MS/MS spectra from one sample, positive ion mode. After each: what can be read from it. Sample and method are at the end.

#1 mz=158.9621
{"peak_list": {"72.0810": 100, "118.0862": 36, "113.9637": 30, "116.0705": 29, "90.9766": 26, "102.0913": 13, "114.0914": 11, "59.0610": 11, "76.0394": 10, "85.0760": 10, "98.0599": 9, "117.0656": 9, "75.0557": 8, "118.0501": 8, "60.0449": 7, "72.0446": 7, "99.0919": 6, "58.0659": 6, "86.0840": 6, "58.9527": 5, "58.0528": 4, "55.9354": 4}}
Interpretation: No formula scored well. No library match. Eluted at 0.1 min.

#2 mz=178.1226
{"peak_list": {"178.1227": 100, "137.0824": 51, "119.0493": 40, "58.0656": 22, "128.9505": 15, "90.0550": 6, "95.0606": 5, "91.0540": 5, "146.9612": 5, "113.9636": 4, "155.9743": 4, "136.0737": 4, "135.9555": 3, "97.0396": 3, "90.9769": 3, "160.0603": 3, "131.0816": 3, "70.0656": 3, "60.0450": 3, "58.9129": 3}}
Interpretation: Ion formula C11H16NO+; adduct and structure open. Eluted at 0.1 min.

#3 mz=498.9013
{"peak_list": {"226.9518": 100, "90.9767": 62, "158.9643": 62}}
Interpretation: Reads as salt cluster ion (C7H3O10F6Na6+). (p = 0.96). Eluted at 0.3 min.

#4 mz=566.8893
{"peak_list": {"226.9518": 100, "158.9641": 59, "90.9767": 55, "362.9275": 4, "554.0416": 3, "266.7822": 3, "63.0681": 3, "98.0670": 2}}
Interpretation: Reads as inorganic or metal-containing ion. (p = 0.80). Eluted at 0.3 min.

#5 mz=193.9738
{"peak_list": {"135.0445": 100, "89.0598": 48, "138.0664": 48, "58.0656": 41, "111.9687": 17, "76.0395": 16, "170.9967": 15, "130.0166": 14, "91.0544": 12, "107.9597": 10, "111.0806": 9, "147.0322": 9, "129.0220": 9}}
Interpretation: No formula scored well. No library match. Eluted at 0.3 min.

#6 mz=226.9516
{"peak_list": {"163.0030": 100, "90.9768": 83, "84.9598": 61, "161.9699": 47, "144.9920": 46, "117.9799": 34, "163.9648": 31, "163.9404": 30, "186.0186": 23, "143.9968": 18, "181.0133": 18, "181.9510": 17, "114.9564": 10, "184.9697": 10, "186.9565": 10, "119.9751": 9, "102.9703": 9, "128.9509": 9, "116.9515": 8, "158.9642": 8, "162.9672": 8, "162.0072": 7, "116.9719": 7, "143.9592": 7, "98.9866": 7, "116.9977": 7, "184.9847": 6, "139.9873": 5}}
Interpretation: Reads as inorganic or metal-containing ion. (p = 0.80). Eluted at 0.3 min.

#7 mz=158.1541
{"peak_list": {"158.1544": [100, "C9H20NO+ precursor"], "72.0811": [63, "C4H10N+"], "90.9768": 41, "118.0864": 35, "102.0913": [25, "C5H12NO+"], "100.0756": [24, "C5H10NO+"], "56.9654": 20, "116.0705": 10, "111.0918": 8, "97.9913": 8, "114.0915": [7, "C6H12NO+"], "116.1075": [7, "C6H14NO+"], "70.0655": [6, "C4H8N+"], "117.1024": 6, "95.0855": [6, "C7H11+"], "88.0756": [6, "C4H10NO+"], "96.0809": [5, "C6H10N+"], "86.0603": [5, "C4H8NO+"], "58.0656": [5, "C3H8N+"], "141.1015": 5, "99.0914": 5, "151.1622": 4, "76.0757": [4, "C3H10NO+"], "92.0428": 4}}
Interpretation: C9H20NO+; most likely C9H19NO as [M+H]+. No structure assigned. (p = 0.84). Eluted at 0.3 min.

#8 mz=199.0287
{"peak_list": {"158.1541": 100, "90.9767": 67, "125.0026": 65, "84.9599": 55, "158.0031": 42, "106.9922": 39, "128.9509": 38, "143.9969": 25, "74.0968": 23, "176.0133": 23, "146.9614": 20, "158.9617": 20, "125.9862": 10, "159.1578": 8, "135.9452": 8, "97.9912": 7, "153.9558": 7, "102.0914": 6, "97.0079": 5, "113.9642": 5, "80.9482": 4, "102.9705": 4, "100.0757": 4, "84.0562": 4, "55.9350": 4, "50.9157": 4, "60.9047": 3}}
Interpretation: Reads as iron adduct ion (FeC7H13NO2+). (p = 0.97). Eluted at 0.3 min.

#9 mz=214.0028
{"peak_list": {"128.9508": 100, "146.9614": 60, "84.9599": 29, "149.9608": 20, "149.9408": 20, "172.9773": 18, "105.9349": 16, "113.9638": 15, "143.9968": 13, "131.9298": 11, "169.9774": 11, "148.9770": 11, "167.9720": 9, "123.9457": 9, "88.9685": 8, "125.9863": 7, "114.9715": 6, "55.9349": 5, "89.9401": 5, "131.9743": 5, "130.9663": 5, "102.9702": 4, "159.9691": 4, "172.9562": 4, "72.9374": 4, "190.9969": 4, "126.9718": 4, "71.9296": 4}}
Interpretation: Reads as inorganic or metal-containing ion. (p = 0.80). Eluted at 0.3 min.

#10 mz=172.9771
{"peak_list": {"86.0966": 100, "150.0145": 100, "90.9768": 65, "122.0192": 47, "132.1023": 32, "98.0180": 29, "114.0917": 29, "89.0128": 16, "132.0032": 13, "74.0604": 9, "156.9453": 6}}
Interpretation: No formula scored well. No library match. Eluted at 0.3 min.

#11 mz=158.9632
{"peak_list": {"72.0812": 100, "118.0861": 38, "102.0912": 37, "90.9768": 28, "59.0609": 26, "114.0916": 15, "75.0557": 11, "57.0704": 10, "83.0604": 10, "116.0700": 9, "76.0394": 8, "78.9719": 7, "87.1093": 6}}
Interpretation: No formula scored well. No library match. Eluted at 0.4 min.

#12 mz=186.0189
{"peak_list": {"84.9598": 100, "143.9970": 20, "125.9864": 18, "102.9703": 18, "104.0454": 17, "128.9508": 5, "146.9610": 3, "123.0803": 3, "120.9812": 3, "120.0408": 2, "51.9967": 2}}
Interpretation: Tentative composition C10H4NO3+. May be an in-source fragment. Some main peaks are unassigned, so the spectrum may be mixed. Eluted at 0.5 min.

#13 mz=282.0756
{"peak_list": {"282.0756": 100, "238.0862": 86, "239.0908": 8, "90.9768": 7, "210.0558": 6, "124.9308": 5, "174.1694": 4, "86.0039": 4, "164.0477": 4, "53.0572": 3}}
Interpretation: Mass differences fit CO2 to 238.0862. Candidate ion formulas, none certain: C16H12NO4+, score 0.70. If C16H12NO4+: fragments: 238.0862 C15H12NO2+, 210.0558 C13H8NO2+. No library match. Eluted at 0.5 min.

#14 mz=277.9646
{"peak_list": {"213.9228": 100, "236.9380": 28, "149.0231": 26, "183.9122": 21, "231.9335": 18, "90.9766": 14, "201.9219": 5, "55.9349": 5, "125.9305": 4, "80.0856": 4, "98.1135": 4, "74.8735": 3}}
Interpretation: Reads as inorganic or metal-containing ion. (p = 0.80). Eluted at 0.6 min.

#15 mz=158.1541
{"peak_list": {"158.1543": [100, "C9H20NO+ precursor"], "72.0812": [62, "C4H10N+"], "102.0912": [26, "C5H12NO+"], "90.9767": 24, "118.0863": 24, "56.9653": 23, "116.0701": 6, "72.0445": [6, "C3H6NO+"], "57.0703": [6, "C4H9+"], "116.0018": 5, "116.1070": [5, "C6H14NO+"], "97.9914": 5, "121.1529": 5, "70.0655": [5, "C4H8N+"]}}
Interpretation: C9H20NO+; most likely C9H19NO as [M+H]+. No structure assigned. (p = 0.75). Eluted at 0.9 min.

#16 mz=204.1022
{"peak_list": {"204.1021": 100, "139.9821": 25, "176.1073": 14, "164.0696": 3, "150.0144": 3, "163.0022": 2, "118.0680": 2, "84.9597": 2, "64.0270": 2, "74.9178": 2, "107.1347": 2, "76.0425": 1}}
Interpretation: Tentative composition C12H14NO2+. Eluted at 0.9 min.

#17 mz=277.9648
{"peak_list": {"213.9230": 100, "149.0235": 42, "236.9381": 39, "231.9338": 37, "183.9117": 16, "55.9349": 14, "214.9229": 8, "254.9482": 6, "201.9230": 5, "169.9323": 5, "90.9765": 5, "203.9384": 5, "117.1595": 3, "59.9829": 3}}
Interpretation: Reads as inorganic or metal-containing ion. (p = 0.80). Eluted at 1.0 min.

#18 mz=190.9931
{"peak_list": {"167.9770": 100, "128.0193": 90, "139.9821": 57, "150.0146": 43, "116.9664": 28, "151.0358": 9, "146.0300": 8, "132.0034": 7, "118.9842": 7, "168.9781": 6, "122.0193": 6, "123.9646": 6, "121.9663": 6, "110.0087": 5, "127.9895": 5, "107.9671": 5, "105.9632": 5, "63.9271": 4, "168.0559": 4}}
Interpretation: Reads as inorganic or metal-containing ion. A better scan would help confirm this. (p = 0.78). Eluted at 1.0 min.

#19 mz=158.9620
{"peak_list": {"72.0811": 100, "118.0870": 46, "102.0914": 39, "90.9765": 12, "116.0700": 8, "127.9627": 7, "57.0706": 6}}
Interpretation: No formula scored well. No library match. Eluted at 1.2 min.

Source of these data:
Acquired on: Q Exactive
Preparation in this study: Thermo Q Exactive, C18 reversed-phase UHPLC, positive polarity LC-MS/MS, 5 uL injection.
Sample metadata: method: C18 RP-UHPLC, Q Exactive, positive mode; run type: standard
Tags: Urine, Plasma, metabolomics
Accession: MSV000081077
